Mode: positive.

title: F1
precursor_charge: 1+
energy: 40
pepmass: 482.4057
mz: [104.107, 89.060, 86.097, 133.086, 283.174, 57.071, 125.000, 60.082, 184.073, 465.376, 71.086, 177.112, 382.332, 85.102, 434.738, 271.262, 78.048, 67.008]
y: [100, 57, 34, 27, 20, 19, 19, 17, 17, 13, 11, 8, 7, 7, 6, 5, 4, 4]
ion: [null, null, null, null, null, "C4H9+", null, null, null, null, "C5H11+", null, "C23H44NO3+", "C6H13+", null, null, null, null]
ID: Tentative composition C25H56NO7+. The spectrum may be mixed. tR 94 s.

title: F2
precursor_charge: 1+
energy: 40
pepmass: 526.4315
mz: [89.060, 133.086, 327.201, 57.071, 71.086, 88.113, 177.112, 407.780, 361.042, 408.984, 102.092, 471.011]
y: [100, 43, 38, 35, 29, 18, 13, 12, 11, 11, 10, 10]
ion: [null, null, "C14H31O8+", "C4H9+", "C5H11+", null, null, null, null, null, null, null]
ID: [M+NH4]+ of C27H56O8; a weak lead is CCCCCCCCCCCCCOCCOCCOCCOCCOCCOCCOCCO or something close to it. Likely class: Organooxygen compounds. tR 85 s.
Possible structures for C27H56O8 [M+NH4]+ (probability): CCCCCCCCCCCCCOCCOCCOCCOCCOCCOCCOCCO 67%; CC(C)CCCCCCCCCCOCCOCCOCCOCCOCCOCCOCCO 4%; other 29%

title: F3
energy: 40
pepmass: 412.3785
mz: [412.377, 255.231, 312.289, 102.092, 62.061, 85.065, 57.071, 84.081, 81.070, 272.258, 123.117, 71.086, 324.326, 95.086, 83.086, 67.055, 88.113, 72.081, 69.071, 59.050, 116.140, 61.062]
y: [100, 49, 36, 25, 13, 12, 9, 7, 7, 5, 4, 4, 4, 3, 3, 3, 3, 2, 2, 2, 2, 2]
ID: Tentative composition C25H50NO3+. tR 90 s.

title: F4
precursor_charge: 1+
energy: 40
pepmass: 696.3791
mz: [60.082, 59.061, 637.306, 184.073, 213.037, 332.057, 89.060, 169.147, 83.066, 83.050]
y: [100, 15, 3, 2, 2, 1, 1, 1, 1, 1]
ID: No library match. No confident formula. By mass alone: 60.082 C3H10N+, 59.061 C2H7N2+. tR 85 s.

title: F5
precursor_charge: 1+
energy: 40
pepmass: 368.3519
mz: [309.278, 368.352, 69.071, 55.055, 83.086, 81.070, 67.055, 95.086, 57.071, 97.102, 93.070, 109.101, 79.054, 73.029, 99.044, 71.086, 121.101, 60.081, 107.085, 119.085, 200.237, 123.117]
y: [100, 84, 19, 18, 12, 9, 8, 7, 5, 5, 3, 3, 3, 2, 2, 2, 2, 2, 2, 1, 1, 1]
ion: ["C20H37O2+", "precursor", "C5H9+", "C4H7+", "C6H11+", "C6H9+", "C5H7+", "C7H11+", "C4H9+", "C7H13+", null, null, null, null, null, null, null, null, null, null, null, null]
ID: Tentatively the lipid FA 18:1 ester of choline (C23H46NO2, [M]+). tR 85 s.

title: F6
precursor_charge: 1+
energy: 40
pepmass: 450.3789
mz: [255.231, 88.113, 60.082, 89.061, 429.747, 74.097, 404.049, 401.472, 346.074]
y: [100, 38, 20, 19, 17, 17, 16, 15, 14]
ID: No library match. Ranked ion formulas (unconfirmed): C24H52NO6+ (score 0.23, explains 42%). By mass alone: 89.061 C4H9O2+, 88.113 C5H14N+, 74.097 C4H12N+, 60.082 C3H10N+. Possible markers: 89.061 (polyethylene glycol unit). tR 92 s.

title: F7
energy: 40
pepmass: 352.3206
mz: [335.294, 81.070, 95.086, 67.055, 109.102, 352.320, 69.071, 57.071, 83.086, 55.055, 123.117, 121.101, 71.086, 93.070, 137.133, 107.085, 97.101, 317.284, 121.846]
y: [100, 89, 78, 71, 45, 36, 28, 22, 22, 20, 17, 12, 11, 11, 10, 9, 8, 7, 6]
ion: ["C22H39O2+", "C6H9+", "C7H11+", "C5H7+", "C8H13+", "precursor", "C5H9+", "C4H9+", "C6H11+", "C4H7+", "C9H15+", "C9H13+", "C5H11+", "C7H9+", "C10H17+", "C8H11+", "C7H13+", "C22H37O+", null]
ID: Tentatively the lipid FA 22:3 (C22H38O2, [M+NH4]+). tR 83 s.

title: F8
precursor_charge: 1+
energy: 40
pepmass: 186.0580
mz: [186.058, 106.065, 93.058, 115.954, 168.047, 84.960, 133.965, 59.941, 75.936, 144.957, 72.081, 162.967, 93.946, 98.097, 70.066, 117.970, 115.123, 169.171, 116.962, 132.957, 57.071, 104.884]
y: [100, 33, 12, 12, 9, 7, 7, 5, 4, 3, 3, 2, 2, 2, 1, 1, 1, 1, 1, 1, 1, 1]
ion: ["precursor", "C7H8N+", "C6H7N+•", null, "C8H10NOS+", null, null, null, null, null, "C4H10N+", null, null, "C6H12N+", "C4H8N+", null, null, null, null, null, null, null]
ID: Tentative composition C8H12NO2S+. This spectrum alone may not be enough to confirm it. tR 89 s.

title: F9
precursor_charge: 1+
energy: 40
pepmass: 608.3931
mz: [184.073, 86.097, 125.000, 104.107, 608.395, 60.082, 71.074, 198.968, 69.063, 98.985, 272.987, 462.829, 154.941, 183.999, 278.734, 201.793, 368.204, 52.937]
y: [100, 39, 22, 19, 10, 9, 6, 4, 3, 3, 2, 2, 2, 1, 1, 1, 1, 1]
ion: ["C5H15NO4P+", "C5H12N+", "C2H6O4P+", "C5H14NO+", "precursor", "C3H10N+", null, null, null, null, null, null, null, null, null, null, null, null]
ID: Tentatively the lipid PC 22:1;O (C30H58NO9P, [M+H]+). tR 104 s.

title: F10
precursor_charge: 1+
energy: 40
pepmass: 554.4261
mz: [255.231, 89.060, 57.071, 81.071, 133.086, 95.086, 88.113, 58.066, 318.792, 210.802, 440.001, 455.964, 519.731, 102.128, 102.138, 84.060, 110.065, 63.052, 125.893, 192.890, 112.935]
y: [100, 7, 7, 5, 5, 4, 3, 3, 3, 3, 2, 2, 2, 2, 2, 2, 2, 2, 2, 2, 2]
ion: ["C16H31O2+", "C4H9O2+", "C4H9+", "C6H9+", "C6H13O3+", null, null, null, null, null, null, null, null, null, null, null, null, null, null, null, null]
ID: [M+NH4]+ of C28H56O9; a weak lead is CCCCCCCCCCCCCC(=O)OCCOCCOCCOCCOCCOCCOCCO or something close to it. Likely class: Fatty Acyls. tR 87 s.
Possible structures for C28H56O9 [M+NH4]+ (probability): CCCCCCCCCCCCCC(=O)OCCOCCOCCOCCOCCOCCOCCO 67%; other 33%

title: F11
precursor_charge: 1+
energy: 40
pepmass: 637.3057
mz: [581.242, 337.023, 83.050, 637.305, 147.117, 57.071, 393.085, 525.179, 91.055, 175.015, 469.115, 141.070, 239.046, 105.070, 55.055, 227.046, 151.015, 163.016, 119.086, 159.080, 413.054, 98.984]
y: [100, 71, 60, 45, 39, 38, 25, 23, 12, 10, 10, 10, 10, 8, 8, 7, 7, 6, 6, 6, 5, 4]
ion: ["C29H43O8P2+", null, "C5H7O+", "precursor", "C11H15+", "C4H9+", "C15H23O8P2+", "C25H35O8P2+", "C7H7+", "C6H8O4P+", null, "C11H9+", null, "C8H9+", "C4H7+", "C10H12O4P+", "C4H8O4P+", "C5H8O4P+", "C9H11+", "C11H11O+", "C17H19O8P2+", "H4O4P+"]
ID: Tentative composition C33H51O8P2+. tR 85 s.
Possible structures for C33H50O8P2 [M+H]+ (probability): CC(C)(C)c1ccc(OP2(=O)OCC3(CO2)COP(=O)(Oc2ccc(C(C)(C)C)cc2C(C)(C)C)OC3)c(C(C)(C)C)c1 49%; other 51%

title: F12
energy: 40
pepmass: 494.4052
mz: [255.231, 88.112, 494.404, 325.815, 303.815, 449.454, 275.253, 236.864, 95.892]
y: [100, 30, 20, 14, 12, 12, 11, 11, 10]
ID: Tentative composition C26H56NO7+. Another ion of the same compound would help confirm this. tR 91 s.

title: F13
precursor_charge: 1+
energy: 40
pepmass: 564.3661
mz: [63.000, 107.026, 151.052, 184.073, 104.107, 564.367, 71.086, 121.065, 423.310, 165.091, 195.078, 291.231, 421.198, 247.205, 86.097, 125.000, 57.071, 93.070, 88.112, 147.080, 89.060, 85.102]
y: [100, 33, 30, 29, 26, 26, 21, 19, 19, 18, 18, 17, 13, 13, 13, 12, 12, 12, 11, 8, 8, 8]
ion: ["C2H4Cl+", "C4H8ClO+", "C6H12ClO2+", "C6H15ClNO3+", null, "precursor", "C5H11+", "C8H9O+", null, "C10H13O2+", "C8H16ClO3+", "C19H31O2+", "C20H34ClO7+", "C17H27O+", null, "C3H6ClO3+", "C4H9+", "C7H9+", null, "C10H11O+", null, "C6H13+"]
ID: Tentative composition C29H55ClNO7+. tR 84 s.

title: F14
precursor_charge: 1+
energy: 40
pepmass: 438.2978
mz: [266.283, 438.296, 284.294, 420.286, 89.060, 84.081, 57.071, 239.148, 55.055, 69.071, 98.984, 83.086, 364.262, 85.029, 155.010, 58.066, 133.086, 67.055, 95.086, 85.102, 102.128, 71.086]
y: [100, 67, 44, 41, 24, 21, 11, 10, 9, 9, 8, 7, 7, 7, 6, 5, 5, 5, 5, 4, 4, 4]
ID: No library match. No confident formula. By mass alone: 89.060 C4H9O2+, 85.029 C4H5O2+, 84.081 C5H10N+, 83.086 C6H11+, 69.071 C5H9+, 58.066 C3H8N+, 57.071 C4H9+, 55.055 C4H7+. Possible markers: 89.060 (polyethylene glycol unit), 84.081 (lysine or pipecolate immonium). tR 90 s.

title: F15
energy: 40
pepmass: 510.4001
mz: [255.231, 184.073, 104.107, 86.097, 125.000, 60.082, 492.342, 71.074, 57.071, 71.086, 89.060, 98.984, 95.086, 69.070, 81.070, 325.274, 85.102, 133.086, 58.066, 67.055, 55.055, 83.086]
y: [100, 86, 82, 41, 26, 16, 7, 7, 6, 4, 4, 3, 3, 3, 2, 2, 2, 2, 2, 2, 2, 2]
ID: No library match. No confident formula. By mass alone: 104.107 C5H14NO+, 86.097 C5H12N+, 60.082 C3H10N+, 57.071 C4H9+. Possible markers: 104.107 (choline). The spectrum may be mixed. tR 87 s.

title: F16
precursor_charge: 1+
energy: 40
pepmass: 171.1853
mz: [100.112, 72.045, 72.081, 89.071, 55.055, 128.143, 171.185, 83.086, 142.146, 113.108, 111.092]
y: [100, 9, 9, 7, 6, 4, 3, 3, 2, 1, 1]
ion: ["C6H14N+", null, "C4H10N+", null, "C4H7+", "C8H18N+", "precursor", null, null, null, null]
ID: Ion C10H23N2+, likely [M+H]+ of C10H22N2; structure open. tR 86 s.

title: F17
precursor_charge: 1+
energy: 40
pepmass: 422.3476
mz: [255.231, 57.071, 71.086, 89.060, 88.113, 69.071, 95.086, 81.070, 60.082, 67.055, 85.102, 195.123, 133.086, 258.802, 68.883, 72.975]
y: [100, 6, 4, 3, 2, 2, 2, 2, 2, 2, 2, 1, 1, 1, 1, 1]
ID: The ion is C22H48NO6+. Some main peaks are unassigned, so the spectrum may be mixed. tR 92 s.

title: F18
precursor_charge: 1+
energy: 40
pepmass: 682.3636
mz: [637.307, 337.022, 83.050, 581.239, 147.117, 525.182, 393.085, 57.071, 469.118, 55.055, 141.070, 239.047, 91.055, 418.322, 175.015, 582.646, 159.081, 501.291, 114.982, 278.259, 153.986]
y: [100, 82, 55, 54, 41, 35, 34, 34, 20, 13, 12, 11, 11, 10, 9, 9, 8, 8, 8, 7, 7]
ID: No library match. No confident formula. Neutral losses: C2H7N to 637.307. By mass alone: 147.117 C11H15+, 141.070 C11H9+, 91.055 C7H7+, 83.050 C5H7O+, 57.071 C4H9+, 55.055 C4H7+. tR 85 s.

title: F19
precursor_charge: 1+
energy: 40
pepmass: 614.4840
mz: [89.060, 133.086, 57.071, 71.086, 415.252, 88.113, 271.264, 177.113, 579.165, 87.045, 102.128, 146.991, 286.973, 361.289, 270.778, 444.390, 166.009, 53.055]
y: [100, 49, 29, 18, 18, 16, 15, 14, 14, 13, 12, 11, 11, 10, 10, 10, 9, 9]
ion: ["C4H9O2+", "C6H13O3+", "C4H9+", "C5H11+", null, null, "C17H35O2+", "C8H17O4+", null, "C4H7O2+", null, null, null, null, null, null, null, null]
ID: Ion C31H68NO10+, likely [M+NH4]+ of C31H64O10; structure open. tR 89 s.
Possible structures for C31H64O10 [M+NH4]+ (probability): CCCCCCCCCCCCCOCCOCCOCCOCCOCCOCCOCCOCCOCCO 19%; other 81%

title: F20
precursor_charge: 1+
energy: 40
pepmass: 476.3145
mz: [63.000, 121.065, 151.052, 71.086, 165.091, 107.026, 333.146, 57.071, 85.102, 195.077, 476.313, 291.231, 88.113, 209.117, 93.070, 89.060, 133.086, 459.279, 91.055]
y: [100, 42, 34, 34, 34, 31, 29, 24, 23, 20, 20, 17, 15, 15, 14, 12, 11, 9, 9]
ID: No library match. Ranked ion formulas (unconfirmed): C24H47NO6P+ (score 0.42, explains 91%); C25H47ClNO5+ (score 0.12, explains 87%). By mass alone: 93.070 C7H9+, 91.055 C7H7+, 89.060 C4H9O2+, 88.113 C5H14N+, 85.102 C6H13+, 71.086 C5H11+, 57.071 C4H9+. tR 94 s.

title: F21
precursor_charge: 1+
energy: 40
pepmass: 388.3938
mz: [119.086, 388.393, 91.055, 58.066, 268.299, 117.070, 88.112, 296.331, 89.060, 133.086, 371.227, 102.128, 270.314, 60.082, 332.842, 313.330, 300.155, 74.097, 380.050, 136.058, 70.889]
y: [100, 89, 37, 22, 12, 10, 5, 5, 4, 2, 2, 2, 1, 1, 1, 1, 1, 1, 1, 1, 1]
ion: ["C9H11+", "precursor", "C7H7+", "C3H8N+", null, "C9H9+", "C5H14N+", "C20H42N+", null, null, null, null, null, null, null, null, null, null, null, null, null]
ID: Likely N-Benzyldimethylstearyl ammonium, CCCCCCCCCCCCCCCCCC[N+](C)(C)Cc1ccccc1 or a close isomer (C27H50N, [M]+). Likely class: Benzene and substituted derivatives. tR 98 s.
Possible structures for C27H50N [M]+ (probability): N-Benzyldimethylstearyl ammonium, CCCCCCCCCCCCCCCCCC[N+](C)(C)Cc1ccccc1 78%; hexadecyl-dimethyl-(1-phenylpropan-2-yl)azanium, CCCCCCCCCCCCCCCC[N+](C)(C)C(C)Cc1ccccc1 12%; other 10%

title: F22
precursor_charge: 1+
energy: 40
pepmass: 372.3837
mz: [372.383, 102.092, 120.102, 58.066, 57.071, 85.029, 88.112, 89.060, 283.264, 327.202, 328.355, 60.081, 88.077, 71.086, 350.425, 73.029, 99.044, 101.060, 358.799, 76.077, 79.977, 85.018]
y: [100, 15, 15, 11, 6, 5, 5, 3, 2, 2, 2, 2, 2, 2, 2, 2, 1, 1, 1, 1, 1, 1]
ion: ["precursor", "C5H12NO+", "C5H14NO2+", "C3H8N+", "C4H9+", null, "C5H14N+", null, null, null, null, "C3H10N+", "C4H10NO+", "C5H11+", null, "C3H5O2+", null, "C5H9O2+", null, "C3H10NO+", null, null]
ID: Tentative composition C23H50NO2+. tR 99 s.

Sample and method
Species: Mus musculus
Mass spectrometer: Thermo Q Exactive Plus Orbitrap
Run details: method: positive ion mode, reversed phase C18; treatment: sham surgery (control); genotype: Fgf21 floxed control (wild type); time: 3 days post-surgery; material: heart; surgery: Sham
Title: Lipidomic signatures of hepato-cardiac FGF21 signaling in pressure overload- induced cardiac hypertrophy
